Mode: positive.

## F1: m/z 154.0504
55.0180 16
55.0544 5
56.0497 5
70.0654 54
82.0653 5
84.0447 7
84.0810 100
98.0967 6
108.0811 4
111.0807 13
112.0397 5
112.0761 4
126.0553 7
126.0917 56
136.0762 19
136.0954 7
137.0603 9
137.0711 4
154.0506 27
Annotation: Tentative composition C7H8NO3+. A better scan would help confirm this. CE 40.

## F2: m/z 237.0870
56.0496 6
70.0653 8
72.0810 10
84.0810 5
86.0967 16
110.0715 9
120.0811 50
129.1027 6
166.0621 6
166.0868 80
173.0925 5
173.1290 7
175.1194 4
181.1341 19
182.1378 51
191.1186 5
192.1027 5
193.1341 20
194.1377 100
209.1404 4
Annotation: C11H13N2O4+; most likely C11H12N2O4 as [M+H]+. No structure assigned. CE 30.

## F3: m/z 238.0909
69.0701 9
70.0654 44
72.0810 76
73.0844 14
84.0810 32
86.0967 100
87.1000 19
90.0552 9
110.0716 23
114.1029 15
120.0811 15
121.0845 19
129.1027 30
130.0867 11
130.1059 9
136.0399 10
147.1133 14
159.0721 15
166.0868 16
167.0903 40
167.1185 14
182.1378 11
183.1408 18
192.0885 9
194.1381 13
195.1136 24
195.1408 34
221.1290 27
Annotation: Fragments with one fitting formula: 166.0868 C9H12NO2+, 130.0867 C6H12NO2+, 120.0811 C8H10N+, 114.1029 C5H12N3+, 110.0716 C5H8N3+, 90.0552 C3H8NO2+, 86.0967 C5H12N+, 84.0810 C5H10N+, 72.0810 C4H10N+, 70.0654 C4H8N+, 69.0701 C5H9+. Often a marker: 120.0811 (phenylalanine immonium), 110.0716 (histidine immonium), 86.0967 (leucine or isoleucine immonium); isomers are possible. CE 30.

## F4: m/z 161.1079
44.0496 2 C2H6N+
70.0653 1 C4H8N+ loss of C6H5N
81.0450 1 C4H5N2+ loss of C6H8
86.0967 1
87.0318 1
94.0290 1
98.0602 1
116.0710 3
119.0688 1
120.0812 1 C8H10N+ loss of C2H3N
133.0764 1 C8H9N2+ loss of C2H4
134.0969 8 C9H12N+ loss of HCN
144.0813 6 C10H10N+ loss of NH3
154.0580 1
161.1078 100 precursor
Annotation: C10H13N2+; most likely C10H12N2 as [M+H]+. No structure assigned. (p = 0.82). CE 20.
Candidates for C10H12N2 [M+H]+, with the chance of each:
  Anatabine, C1=CCC(c2cccnc2)NC1 (0.21)
  Tryptamine, NCCc1c[nH]c2ccccc12 (0.08)
  4,12-diazatricyclo[7.2.1.02,7]dodeca-2(7),3,5-triene, c1cc2c(cn1)C1CCC(C2)N1 (0.05)
  (2-methyl-3H-indol-5-yl)methanamine, CC1=Nc2ccc(CN)cc2C1 (0.03)
  other (0.63)

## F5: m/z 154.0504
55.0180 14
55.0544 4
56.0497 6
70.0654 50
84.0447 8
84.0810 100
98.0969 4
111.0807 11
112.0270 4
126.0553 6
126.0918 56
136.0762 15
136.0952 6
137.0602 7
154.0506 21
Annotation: Tentative composition C7H8NO3+. A better scan would help confirm this. CE 40.

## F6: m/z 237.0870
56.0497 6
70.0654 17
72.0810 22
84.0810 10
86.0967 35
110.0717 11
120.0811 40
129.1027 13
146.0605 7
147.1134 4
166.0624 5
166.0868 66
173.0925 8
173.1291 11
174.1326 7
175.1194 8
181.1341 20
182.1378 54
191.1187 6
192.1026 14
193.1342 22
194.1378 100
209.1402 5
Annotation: C11H13N2O4+; most likely C11H12N2O4 as [M+H]+. No structure assigned. CE 30.

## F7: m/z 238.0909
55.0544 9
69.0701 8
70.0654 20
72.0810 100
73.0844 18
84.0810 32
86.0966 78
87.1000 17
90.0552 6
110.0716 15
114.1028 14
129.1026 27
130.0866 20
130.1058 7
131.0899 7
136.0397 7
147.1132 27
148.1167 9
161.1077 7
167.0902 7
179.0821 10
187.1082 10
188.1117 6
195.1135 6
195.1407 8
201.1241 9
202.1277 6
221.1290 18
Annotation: Fragments with one fitting formula: 130.0866 C6H12NO2+, 114.1028 C5H12N3+, 110.0716 C5H8N3+, 90.0552 C3H8NO2+, 86.0966 C5H12N+, 84.0810 C5H10N+, 72.0810 C4H10N+, 70.0654 C4H8N+, 69.0701 C5H9+, 55.0544 C4H7+. Often a marker: 86.0966 (leucine or isoleucine immonium), 84.0810 (lysine or pipecolate immonium), 70.0654 (proline immonium); isomers are possible. CE 30.

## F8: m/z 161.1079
44.0496 4 C2H6N+
70.0654 1 C4H8N+ loss of C6H5N
74.0601 1
87.0320 1
94.0292 1
98.0605 1
115.0953 1
116.0710 3
118.0654 1 C8H8N+ loss of C2H5N
119.0607 1 C7H7N2+ loss of C3H6
119.0689 1
120.0809 1 C8H10N+ loss of C2H3N
133.0764 1 C8H9N2+ loss of C2H4
134.0970 7 C9H12N+ loss of HCN
143.0816 1
144.0812 6 C10H10N+ loss of NH3
161.1078 100 precursor
Annotation: C10H13N2+; most likely C10H12N2 as [M+H]+. No structure assigned. (p = 0.84). CE 20.
Candidates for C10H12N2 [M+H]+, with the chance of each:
  Anatabine, C1=CCC(c2cccnc2)NC1 (0.22)
  Tryptamine, NCCc1c[nH]c2ccccc12 (0.08)
  4,12-diazatricyclo[7.2.1.02,7]dodeca-2(7),3,5-triene, c1cc2c(cn1)C1CCC(C2)N1 (0.05)
  (2-methyl-3H-indol-5-yl)methanamine, CC1=Nc2ccc(CN)cc2C1 (0.03)
  other (0.62)

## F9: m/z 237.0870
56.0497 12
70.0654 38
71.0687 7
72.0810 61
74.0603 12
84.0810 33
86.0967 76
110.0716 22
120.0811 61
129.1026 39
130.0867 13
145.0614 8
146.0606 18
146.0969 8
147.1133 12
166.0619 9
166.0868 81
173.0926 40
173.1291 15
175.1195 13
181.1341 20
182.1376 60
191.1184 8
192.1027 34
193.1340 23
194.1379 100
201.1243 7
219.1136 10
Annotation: Tentative composition C11H13N2O4+. CE 30.

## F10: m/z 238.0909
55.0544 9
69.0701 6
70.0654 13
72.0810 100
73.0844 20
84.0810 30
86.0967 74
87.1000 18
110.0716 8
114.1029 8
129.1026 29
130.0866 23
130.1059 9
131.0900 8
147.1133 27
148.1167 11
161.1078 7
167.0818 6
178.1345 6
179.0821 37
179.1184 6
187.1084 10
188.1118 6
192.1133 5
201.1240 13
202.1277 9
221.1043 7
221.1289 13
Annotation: Fragments with one fitting formula: 130.0866 C6H12NO2+, 114.1029 C5H12N3+, 110.0716 C5H8N3+, 86.0967 C5H12N+, 84.0810 C5H10N+, 72.0810 C4H10N+, 70.0654 C4H8N+, 69.0701 C5H9+, 55.0544 C4H7+. Often a marker: 86.0967 (leucine or isoleucine immonium), 84.0810 (lysine or pipecolate immonium); isomers are possible. CE 30.

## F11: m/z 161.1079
44.0496 3 C2H6N+
68.9349 1
70.0654 1 C4H8N+ loss of C6H5N
74.0603 1
81.0449 1 C4H5N2+ loss of C6H8
84.0811 1 C5H10N+ loss of C5H3N
87.0316 1
94.0290 1
98.0603 1
113.0710 1
116.0710 6
119.0688 1
120.0810 1 C8H10N+ loss of C2H3N
130.0864 1
133.0764 2 C8H9N2+ loss of C2H4
134.0969 5 C9H12N+ loss of HCN
143.0819 1
144.0811 6 C10H10N+ loss of NH3
153.9960 1
154.0411 1
154.0487 1
161.1078 100 precursor
Annotation: C10H13N2+; most likely C10H12N2 as [M+H]+. No structure assigned. (p = 0.84). CE 20.
Candidates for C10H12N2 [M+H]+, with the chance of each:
  Anatabine, C1=CCC(c2cccnc2)NC1 (0.22)
  Tryptamine, NCCc1c[nH]c2ccccc12 (0.08)
  4,12-diazatricyclo[7.2.1.02,7]dodeca-2(7),3,5-triene, c1cc2c(cn1)C1CCC(C2)N1 (0.05)
  (2-methyl-3H-indol-5-yl)methanamine, CC1=Nc2ccc(CN)cc2C1 (0.03)
  other (0.62)

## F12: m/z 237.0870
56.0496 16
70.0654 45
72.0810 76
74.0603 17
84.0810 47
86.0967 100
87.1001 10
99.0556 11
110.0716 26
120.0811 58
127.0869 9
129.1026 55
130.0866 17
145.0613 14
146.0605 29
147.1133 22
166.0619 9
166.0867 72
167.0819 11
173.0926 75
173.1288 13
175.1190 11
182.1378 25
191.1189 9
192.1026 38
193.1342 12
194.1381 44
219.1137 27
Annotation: Tentative composition C11H13N2O4+. CE 30.

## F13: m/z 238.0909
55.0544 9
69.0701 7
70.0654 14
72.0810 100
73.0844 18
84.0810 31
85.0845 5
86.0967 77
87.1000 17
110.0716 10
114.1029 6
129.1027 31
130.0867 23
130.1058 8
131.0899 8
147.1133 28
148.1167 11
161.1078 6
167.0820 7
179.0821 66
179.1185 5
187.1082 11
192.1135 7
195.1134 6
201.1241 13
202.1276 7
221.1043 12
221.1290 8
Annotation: Fragments with one fitting formula: 130.0867 C6H12NO2+, 114.1029 C5H12N3+, 110.0716 C5H8N3+, 86.0967 C5H12N+, 84.0810 C5H10N+, 72.0810 C4H10N+, 70.0654 C4H8N+, 69.0701 C5H9+, 55.0544 C4H7+. Often a marker: 86.0967 (leucine or isoleucine immonium), 84.0810 (lysine or pipecolate immonium); isomers are possible. CE 30.

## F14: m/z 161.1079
44.0496 3 C2H6N+
60.0446 1
61.0107 1
70.0654 1 C4H8N+ loss of C6H5N
74.0604 1
84.0808 1 C5H10N+ loss of C5H3N
88.8646 1
98.0603 1
116.0709 9
120.0810 1 C8H10N+ loss of C2H3N
131.0690 1
132.0812 1 C9H10N+ loss of CH3N
133.0766 1 C8H9N2+ loss of C2H4
134.0968 3 C9H12N+ loss of HCN
143.0820 2
144.0813 10 C10H10N+ loss of NH3
153.9894 1
161.1078 100 precursor
Annotation: C10H13N2+; most likely C10H12N2 as [M+H]+. No structure assigned. (p = 0.85). CE 20.
Candidates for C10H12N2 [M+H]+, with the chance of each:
  Anatabine, C1=CCC(c2cccnc2)NC1 (0.22)
  Tryptamine, NCCc1c[nH]c2ccccc12 (0.08)
  4,12-diazatricyclo[7.2.1.02,7]dodeca-2(7),3,5-triene, c1cc2c(cn1)C1CCC(C2)N1 (0.05)
  (2-methyl-3H-indol-5-yl)methanamine, CC1=Nc2ccc(CN)cc2C1 (0.03)
  other (0.62)

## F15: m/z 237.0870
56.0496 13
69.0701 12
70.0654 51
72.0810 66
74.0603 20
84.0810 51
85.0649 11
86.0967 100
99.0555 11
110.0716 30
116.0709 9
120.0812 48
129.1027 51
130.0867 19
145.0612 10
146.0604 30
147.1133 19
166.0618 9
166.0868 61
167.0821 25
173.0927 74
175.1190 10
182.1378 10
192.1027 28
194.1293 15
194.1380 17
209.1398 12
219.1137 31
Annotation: Tentative composition C11H13N2O4+. CE 30.

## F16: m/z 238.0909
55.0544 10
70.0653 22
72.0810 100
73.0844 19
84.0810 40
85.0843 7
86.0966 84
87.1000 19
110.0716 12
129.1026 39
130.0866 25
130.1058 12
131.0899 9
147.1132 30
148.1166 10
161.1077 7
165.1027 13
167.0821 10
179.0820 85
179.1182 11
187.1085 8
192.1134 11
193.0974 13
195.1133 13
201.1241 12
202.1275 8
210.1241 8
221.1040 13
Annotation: Fragments with one fitting formula: 130.0866 C6H12NO2+, 110.0716 C5H8N3+, 86.0966 C5H12N+, 84.0810 C5H10N+, 72.0810 C4H10N+, 70.0653 C4H8N+, 55.0544 C4H7+. Often a marker: 86.0966 (leucine or isoleucine immonium), 84.0810 (lysine or pipecolate immonium), 70.0653 (proline immonium); isomers are possible. CE 30.

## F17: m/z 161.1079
116.0709 11
144.0812 82 C10H10N+ loss of NH3
161.1077 100 precursor
Annotation: C10H13N2+; most likely C10H12N2 as [M+H]+. No structure assigned. (p = 0.77). CE 20.
Candidates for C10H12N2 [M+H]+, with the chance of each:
  Tryptamine, NCCc1c[nH]c2ccccc12 (0.18)
  (2-methyl-3H-indol-5-yl)methanamine, CC1=Nc2ccc(CN)cc2C1 (0.05)
  other (0.77)

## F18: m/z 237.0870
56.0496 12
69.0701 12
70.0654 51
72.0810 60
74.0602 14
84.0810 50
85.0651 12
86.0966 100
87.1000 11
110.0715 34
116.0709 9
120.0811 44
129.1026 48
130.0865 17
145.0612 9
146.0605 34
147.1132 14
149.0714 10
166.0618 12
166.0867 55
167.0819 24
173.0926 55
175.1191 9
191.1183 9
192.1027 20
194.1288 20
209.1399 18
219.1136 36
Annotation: Tentative composition C11H13N2O4+. CE 30.

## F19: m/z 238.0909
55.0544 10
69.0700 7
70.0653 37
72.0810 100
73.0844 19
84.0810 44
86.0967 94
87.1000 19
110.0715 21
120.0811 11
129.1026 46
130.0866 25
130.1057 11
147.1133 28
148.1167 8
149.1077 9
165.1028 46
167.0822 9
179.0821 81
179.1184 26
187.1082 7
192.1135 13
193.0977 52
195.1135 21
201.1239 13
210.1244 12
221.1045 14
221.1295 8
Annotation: Tentative composition C11H13N2O4+. What was isolated is the M+1 isotope of that ion. CE 30.

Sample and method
Organism: Bacteroides uniformis
MS platform: Thermo Orbitrap Exploris 480
Study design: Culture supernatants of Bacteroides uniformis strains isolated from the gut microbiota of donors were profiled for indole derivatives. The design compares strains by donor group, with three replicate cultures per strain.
Strain: strain G1
Medium: tryptic soy broth
Material: culture supernatant
Sample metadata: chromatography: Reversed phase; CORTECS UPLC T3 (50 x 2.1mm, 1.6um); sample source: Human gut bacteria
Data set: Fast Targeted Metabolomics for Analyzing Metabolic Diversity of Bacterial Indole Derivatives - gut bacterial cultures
